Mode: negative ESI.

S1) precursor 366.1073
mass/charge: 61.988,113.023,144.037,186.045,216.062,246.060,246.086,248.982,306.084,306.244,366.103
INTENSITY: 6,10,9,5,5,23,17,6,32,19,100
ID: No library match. Formula: undetermined. Neutral losses: C2H4O2 to 306.084, C6H12O6 to 186.045. Observed at 4.8 min. CE 30.

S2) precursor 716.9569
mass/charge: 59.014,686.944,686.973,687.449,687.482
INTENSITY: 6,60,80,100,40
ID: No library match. Formula: undetermined. Neutral losses: CH2O to 686.944. Fragments with one fitting formula: 59.014 C2H3O2-. Observed at 4.5 min. CE 30.

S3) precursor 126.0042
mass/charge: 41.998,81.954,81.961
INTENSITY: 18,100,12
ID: Tentative composition C2H6NO3S-. The selected precursor is its M+2 isotope peak. The spectrum may be mixed. Observed at 4.7 min. CE 30.

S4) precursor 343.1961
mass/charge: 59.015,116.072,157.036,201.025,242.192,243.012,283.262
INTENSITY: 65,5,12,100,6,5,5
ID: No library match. Formula: undetermined. Fragments with one fitting formula: 116.072 C5H10NO2-, 59.015 C2H3O2-. The spectrum may be mixed. Observed at 4.6 min. CE 30.

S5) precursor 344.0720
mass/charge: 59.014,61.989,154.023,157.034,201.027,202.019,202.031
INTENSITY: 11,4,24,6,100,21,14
ann: C2H3O2-,-,-,C3H9O7-,C4H9O9-,C3H8NO9-,-
ID: Tentative composition C11H19ClNO9-. Another ion of the same compound would help confirm this. Observed at 4.7 min. CE 30.

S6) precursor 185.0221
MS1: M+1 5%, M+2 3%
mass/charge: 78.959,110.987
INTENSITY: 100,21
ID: Reads as inorganic or metal-containing ion. Observed at 4.7 min. CE 30.

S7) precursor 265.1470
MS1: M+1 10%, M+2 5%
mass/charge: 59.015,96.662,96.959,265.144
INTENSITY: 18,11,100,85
ann: C2H3O2-,-,HO4S-,-
ID: [M-H]- of C12H26O4S; probably Dodecyl sulfate, CCCCCCCCCCCCOS(=O)(=O)O or a near isomer. Class: Organic sulfuric acids and derivatives. Observed at 4.5 min. CE 30.
Structure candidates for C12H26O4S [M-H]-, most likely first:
  0.47 Dodecyl sulfate, CCCCCCCCCCCCOS(=O)(=O)O
  0.53 none of these

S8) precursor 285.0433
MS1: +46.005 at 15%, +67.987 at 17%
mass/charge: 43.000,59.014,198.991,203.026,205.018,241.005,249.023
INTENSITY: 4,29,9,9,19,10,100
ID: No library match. Formula: undetermined. Neutral losses: 2 H2O to 249.023. Fragments with one fitting formula: 59.014 C2H3O2-. Observed at 4.7 min. CE 30.

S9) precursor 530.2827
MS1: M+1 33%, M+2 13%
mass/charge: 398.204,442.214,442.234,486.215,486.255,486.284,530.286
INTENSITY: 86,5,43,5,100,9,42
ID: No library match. Formula: undetermined. Observed at 4.6 min. CE 30.

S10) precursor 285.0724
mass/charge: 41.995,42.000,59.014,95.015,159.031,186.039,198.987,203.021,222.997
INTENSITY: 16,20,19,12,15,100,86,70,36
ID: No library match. Ranked ion formulas (unconfirmed): C11H13N2O7- 0.60. If right, neutral C11H14N2O7, [M-H]-. Assuming C11H13N2O7-: fragments: 203.021 C7H7O7-, 186.039 C7H8NO5-, 159.031 C6H7O5-, 95.015 C5H3O2-, 59.014 C2H3O2-, 42.000 CNO-. Observed at 4.7 min. CE 30.

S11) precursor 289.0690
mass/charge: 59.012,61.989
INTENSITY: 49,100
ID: Tentative composition C9H18ClO8-. Another ion of the same compound would help confirm this. Some main peaks are unassigned, so the spectrum may be mixed. Observed at 4.8 min. CE 30.

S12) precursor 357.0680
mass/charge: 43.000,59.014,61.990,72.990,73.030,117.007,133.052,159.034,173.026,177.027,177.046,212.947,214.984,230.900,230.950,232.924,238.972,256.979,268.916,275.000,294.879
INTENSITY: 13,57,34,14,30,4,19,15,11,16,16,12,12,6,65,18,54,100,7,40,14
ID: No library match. Formula: undetermined. Fragments with one fitting formula: 73.030 C3H5O2-, 59.014 C2H3O2-. The spectrum may be mixed. Observed at 4.8 min. CE 30.

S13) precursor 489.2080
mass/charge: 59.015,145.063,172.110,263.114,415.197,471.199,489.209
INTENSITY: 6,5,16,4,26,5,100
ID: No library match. Ranked ion formulas (unconfirmed): C21H33N2O11- 0.45. Neutral losses: H2O to 471.199. Fragments with one fitting formula: 59.015 C2H3O2-. Observed at 4.8 min. CE 30.

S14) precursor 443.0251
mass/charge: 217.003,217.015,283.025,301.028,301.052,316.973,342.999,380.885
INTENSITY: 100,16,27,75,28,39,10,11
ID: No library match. Ranked ion formulas (unconfirmed): C12H17N2O12P2- 0.11. Observed at 4.6 min. CE 30.

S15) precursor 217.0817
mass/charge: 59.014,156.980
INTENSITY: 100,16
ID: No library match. Ranked ion formulas (unconfirmed): C8H13N2O5- 0.42. Fragments with one fitting formula: 59.014 C2H3O2-. The spectrum may be mixed. Observed at 4.7 min. CE 30.

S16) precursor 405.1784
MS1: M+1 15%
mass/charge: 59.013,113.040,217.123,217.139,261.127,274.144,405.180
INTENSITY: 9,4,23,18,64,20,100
ann: C2H3O2-,C9H5-,C14H17O2-,-,-,C16H20NO3-,precursor
ID: Likely formula C19H26N4O6 ([M-H]-, ion C19H25N4O6-). This scan alone may not settle the call. Observed at 4.5 min. CE 30.
Structure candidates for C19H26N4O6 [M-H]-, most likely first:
  0.11 NC(CO)C(=O)NCC(=O)N1CCCC1C(=O)NC(Cc1ccccc1)C(=O)O (in silico)
  0.89 none of these

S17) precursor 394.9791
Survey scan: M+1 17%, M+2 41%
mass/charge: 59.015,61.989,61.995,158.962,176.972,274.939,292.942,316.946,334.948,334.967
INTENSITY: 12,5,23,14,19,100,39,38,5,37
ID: Reads as inorganic or metal-containing ion. Observed at 4.6 min. CE 30.

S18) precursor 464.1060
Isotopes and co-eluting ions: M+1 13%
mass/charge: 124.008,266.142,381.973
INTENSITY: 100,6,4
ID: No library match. Ranked ion formulas (unconfirmed): C14H26NO14S- 0.74. Observed at 4.7 min. CE 30.

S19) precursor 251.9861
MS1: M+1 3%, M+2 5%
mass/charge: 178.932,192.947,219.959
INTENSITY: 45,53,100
ann: C2N2O4PS- loss of C3H7NO,C3H2N2O4PS- loss of C2H5NO,C4H3N3O4PS- loss of CH4O
ID: Tentative composition C5H7N3O5PS-. Observed at 4.7 min. CE 30.

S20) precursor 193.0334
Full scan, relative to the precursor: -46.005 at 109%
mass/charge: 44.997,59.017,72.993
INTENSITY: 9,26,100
ann: CHO2-,-,C2HO3-
ID: Tentative composition C6H9O7-. Observed at 4.7 min. CE 30.

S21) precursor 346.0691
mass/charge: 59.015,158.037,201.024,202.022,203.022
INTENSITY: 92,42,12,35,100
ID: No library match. Ranked ion formulas (unconfirmed): C12H16N3O7S- 0.29; C16H16N3O2S2- 0.20. Fragments with one fitting formula: 59.015 C2H3O2-. The spectrum may be mixed. Observed at 4.5 min. CE 30.

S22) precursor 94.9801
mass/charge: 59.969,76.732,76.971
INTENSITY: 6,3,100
ann: -,-,CHO2S- loss of H2O
ID: Composition CH3O3S-; not identified further. This scan alone may not settle the call. Observed at 4.5 min. CE 30.
Structure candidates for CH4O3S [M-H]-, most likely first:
  0.11 Methanesulfonic acid, CS(=O)(=O)O
  0.03 hydroxymethanesulfinic acid, O=S(O)CO
  0.03 sulfanylmethanetriol, OC(O)(O)S
  0.83 none of these

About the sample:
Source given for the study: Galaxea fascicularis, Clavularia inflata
Acquired on: ABI Sciex 6600 TripleTOF
Study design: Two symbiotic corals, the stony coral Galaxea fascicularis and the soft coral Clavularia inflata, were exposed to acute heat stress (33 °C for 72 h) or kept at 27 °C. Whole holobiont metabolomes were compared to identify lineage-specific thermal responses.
Sample metadata: treatment: control (27 °C); time: 72 h; method: HILIC, negative mode; material: whole coral holobiont; chromatography: HILIC; ACQUITY UPLC BEH Amide (100 x 2.1mm,1.7um)
Data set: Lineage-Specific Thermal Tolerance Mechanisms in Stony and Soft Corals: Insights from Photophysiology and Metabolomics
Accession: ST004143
